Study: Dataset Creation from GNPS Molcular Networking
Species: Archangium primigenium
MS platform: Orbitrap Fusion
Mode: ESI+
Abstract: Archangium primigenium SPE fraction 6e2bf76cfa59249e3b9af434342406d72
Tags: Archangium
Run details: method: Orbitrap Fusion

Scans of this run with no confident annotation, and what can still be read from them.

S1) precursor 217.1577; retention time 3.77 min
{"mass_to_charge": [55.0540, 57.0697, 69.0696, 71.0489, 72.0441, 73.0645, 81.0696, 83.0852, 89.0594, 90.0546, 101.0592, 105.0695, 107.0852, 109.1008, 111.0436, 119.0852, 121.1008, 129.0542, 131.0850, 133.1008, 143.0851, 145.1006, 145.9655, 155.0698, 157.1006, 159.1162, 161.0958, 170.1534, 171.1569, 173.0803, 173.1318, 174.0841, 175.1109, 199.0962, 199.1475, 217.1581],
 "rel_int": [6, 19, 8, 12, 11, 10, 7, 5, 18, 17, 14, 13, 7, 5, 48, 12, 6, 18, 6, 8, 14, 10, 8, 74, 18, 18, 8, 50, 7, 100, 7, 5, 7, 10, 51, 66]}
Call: Ion formula probably C15H21O+. Some main peaks are unassigned, so the spectrum may be mixed.

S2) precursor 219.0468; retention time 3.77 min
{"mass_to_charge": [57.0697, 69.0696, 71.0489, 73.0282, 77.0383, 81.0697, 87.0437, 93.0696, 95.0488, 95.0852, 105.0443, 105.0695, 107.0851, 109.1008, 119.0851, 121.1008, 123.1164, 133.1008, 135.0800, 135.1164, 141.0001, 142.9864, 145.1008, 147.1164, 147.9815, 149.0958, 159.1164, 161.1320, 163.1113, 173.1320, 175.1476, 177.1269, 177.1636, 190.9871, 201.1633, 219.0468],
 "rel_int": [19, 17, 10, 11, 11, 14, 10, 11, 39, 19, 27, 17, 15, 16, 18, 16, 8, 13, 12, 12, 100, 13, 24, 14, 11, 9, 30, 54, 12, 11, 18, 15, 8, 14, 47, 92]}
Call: Diphenylsulfone, O=S(=O)(c1ccccc1)c1ccccc1; C12H10O2S, [M+H]+. No standard was run.

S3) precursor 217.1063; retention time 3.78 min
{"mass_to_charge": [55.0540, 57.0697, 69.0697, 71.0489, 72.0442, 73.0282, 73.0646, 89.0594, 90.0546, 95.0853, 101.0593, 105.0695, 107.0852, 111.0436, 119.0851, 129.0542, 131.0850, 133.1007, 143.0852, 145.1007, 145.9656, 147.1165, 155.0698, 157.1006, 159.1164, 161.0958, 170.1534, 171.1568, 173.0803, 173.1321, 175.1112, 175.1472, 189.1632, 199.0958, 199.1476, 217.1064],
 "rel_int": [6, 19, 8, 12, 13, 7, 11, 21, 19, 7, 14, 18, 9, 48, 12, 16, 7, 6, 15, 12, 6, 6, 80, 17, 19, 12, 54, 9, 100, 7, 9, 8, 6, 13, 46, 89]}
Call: Ion formula probably C10H17O5+.

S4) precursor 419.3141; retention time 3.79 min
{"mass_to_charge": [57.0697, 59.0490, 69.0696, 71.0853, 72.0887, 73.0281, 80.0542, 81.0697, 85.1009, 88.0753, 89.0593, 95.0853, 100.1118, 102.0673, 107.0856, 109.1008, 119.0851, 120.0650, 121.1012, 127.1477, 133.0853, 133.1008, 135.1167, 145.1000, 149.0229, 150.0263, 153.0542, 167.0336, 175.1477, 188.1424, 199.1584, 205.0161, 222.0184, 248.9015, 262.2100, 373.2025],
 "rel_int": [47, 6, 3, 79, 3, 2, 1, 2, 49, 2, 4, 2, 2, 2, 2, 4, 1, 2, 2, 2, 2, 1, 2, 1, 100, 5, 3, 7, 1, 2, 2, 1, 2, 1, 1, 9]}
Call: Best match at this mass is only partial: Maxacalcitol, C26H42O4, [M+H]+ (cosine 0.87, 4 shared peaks). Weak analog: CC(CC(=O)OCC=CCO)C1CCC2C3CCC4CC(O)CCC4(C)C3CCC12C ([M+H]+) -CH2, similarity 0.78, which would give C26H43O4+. Tentative formulas, best first: C26H43O4+ (score 0.86, explains 84%). Low-mass fragments fit 85.1009 C6H13+, 71.0853 C5H11+, 59.0490 C3H7O+, 57.0697 C4H9+.

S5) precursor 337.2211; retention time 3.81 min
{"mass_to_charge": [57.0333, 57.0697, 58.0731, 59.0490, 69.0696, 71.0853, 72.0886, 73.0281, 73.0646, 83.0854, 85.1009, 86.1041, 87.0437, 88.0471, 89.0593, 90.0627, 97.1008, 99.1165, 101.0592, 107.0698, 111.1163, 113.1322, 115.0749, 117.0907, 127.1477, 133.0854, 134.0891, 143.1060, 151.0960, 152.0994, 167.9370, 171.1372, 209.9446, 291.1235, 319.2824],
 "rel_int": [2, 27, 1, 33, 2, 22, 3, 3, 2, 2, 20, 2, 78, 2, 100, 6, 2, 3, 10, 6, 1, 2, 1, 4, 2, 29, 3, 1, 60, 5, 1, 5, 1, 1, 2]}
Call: Ion C16H33O7+, likely [M+H]+ of C16H32O7; structure open.

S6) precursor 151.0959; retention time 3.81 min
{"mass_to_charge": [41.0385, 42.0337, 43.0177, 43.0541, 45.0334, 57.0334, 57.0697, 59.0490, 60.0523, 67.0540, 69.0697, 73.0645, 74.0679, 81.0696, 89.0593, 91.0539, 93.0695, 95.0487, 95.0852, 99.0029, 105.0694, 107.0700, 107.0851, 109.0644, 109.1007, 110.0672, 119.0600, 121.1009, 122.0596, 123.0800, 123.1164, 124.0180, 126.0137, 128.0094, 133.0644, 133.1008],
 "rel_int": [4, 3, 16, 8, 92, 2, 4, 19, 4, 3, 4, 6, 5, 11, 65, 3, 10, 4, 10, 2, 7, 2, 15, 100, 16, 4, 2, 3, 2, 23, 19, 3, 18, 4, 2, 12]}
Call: Composition C6H15O4+; not identified further. Possibly formed in the source.

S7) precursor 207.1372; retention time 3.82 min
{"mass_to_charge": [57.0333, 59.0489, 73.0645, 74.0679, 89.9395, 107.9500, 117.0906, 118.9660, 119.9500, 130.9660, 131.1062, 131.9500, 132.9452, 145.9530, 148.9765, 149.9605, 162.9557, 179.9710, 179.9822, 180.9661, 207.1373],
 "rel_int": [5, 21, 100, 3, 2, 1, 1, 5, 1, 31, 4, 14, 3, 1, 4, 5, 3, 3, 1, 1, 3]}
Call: Ion formula probably C13H19O2+.

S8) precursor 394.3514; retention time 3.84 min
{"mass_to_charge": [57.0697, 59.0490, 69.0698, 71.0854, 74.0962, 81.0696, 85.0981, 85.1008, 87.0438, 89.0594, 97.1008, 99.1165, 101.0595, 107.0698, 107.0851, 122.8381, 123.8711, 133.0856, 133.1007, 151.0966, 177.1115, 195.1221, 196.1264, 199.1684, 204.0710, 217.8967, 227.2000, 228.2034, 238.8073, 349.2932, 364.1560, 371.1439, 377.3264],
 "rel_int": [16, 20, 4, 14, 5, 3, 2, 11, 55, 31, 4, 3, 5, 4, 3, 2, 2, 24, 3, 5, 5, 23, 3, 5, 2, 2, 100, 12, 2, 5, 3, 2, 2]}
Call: Ion formula probably C21H48NO5+.

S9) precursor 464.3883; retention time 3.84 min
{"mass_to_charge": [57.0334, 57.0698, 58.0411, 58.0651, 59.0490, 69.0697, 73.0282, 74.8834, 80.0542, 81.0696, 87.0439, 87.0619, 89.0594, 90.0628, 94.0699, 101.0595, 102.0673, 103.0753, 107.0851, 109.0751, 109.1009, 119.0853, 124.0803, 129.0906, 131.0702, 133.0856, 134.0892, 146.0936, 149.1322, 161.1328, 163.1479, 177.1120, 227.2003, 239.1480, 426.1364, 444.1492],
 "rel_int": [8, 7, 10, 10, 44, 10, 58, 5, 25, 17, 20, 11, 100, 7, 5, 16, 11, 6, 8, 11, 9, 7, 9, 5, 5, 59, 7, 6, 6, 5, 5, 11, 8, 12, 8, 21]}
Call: Low-mass fragments fit 101.0595 C5H9O2+, 89.0594 C4H9O2+, 87.0439 C4H7O2+, 81.0696 C6H9+, 73.0282 C3H5O2+, 69.0697 C5H9+, 59.0490 C3H7O+, 58.0651 C3H8N+. Possible markers: 89.0594 (polyethylene glycol unit).

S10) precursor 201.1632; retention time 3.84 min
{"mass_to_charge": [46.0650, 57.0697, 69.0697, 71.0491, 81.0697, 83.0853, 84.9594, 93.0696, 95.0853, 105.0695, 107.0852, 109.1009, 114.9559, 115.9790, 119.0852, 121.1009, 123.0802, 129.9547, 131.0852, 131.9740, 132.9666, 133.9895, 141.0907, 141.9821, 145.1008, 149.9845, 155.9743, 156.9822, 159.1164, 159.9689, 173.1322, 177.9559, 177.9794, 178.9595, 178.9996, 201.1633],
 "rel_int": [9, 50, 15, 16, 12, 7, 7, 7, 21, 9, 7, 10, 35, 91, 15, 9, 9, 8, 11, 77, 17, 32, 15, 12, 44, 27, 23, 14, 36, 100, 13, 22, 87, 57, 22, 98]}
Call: Ion formula probably C15H21+. Some main peaks are unassigned, so the spectrum may be mixed.

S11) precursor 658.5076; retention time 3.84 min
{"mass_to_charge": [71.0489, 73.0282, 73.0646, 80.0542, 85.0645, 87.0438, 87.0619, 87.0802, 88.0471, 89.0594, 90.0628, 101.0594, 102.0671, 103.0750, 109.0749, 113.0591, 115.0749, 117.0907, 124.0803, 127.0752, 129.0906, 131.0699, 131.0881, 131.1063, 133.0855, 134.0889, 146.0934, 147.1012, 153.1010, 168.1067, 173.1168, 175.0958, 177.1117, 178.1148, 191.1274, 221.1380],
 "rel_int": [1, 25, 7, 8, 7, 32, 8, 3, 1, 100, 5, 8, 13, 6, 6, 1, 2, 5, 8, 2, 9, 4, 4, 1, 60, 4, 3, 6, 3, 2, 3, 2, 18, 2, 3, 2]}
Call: Ion C33H72NO11+, likely [M+NH4]+ of C33H68O11; structure open.
Ranked candidates for C33H68O11 [M+NH4]+: C13-Alcohol-10-ethoxylate, CCCCCCCCCCCCCOCCOCCOCCOCCOCCOCCOCCOCCOCCOCCO, p=0.25; other, p=0.75

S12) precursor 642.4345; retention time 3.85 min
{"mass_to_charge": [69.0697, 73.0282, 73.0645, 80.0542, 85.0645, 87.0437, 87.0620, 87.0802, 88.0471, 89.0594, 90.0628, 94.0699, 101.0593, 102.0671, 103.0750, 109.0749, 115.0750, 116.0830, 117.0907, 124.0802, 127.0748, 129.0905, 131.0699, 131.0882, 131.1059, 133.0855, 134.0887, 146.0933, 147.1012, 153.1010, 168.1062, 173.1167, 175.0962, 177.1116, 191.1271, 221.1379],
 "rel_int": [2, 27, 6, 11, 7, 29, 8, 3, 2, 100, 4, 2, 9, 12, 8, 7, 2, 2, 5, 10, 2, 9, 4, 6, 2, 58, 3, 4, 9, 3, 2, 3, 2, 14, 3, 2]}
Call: Low-mass fragments fit 147.1012 C7H15O3+, 129.0905 C7H13O2+, 103.0750 C5H11O2+, 101.0593 C5H9O2+, 89.0594 C4H9O2+, 87.0437 C4H7O2+, 85.0645 C5H9O+, 73.0282 C3H5O2+. Possible markers: 89.0594 (polyethylene glycol unit).

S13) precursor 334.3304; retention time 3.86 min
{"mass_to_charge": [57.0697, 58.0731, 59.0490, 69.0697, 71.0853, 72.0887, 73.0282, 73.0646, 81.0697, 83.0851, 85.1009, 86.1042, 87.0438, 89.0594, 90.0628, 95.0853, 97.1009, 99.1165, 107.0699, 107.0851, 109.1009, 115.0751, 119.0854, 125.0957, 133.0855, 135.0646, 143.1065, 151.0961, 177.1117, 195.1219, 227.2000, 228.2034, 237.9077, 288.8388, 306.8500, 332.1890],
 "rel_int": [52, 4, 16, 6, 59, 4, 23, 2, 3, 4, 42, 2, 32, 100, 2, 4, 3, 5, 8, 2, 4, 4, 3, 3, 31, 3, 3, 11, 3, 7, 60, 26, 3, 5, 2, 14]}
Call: Ion C19H44NO3+, likely [M+NH4]+ of C19H40O3; structure open.
Ranked candidates for C19H40O3 [M+NH4]+: 2-(2-pentadecoxyethoxy)ethanol, CCCCCCCCCCCCCCCOCCOCCO, p=0.46; other, p=0.54

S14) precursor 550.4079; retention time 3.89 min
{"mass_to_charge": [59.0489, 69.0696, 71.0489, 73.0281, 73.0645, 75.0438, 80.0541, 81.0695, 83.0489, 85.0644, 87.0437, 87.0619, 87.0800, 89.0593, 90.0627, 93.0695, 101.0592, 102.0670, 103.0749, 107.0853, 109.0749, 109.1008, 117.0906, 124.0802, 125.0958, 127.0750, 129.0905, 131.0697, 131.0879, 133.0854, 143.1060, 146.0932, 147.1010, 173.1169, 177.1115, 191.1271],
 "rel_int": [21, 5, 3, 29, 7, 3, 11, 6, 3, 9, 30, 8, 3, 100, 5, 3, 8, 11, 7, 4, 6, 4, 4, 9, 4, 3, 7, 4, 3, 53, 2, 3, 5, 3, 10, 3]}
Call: Low-mass fragments fit 129.0905 C7H13O2+, 101.0592 C5H9O2+, 89.0593 C4H9O2+, 87.0437 C4H7O2+, 85.0644 C5H9O+, 73.0645 C4H9O+, 73.0281 C3H5O2+, 59.0489 C3H7O+. Possible markers: 89.0593 (polyethylene glycol unit).

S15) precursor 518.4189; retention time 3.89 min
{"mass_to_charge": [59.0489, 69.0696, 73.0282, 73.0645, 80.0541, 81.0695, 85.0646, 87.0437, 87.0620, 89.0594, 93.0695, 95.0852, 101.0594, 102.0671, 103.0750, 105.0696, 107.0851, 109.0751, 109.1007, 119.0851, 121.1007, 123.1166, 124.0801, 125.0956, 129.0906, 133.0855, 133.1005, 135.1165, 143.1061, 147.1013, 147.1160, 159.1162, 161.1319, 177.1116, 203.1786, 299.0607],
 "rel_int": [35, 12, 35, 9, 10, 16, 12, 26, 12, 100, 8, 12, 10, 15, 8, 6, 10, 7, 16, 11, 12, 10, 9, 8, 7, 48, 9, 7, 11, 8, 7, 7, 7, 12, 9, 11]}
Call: Ion C32H56NO4+, likely [M+NH4]+ of C32H52O4; structure open.

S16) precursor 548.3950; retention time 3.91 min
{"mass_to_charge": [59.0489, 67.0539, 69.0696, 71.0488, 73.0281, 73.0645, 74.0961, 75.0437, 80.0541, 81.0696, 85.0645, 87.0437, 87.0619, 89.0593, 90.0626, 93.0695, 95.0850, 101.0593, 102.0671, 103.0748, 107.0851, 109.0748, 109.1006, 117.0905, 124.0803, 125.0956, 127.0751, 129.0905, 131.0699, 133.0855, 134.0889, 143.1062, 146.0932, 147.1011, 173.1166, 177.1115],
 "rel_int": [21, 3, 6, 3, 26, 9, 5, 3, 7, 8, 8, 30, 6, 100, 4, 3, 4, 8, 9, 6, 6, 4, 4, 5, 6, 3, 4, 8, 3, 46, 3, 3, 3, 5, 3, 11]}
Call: Tentative formulas, best first: C29H58NO6S+ (score 0.19, explains 90%). Low-mass fragments fit 101.0593 C5H9O2+, 89.0593 C4H9O2+, 87.0437 C4H7O2+, 85.0645 C5H9O+, 81.0696 C6H9+, 73.0645 C4H9O+, 73.0281 C3H5O2+, 59.0489 C3H7O+. Possible markers: 89.0593 (polyethylene glycol unit).
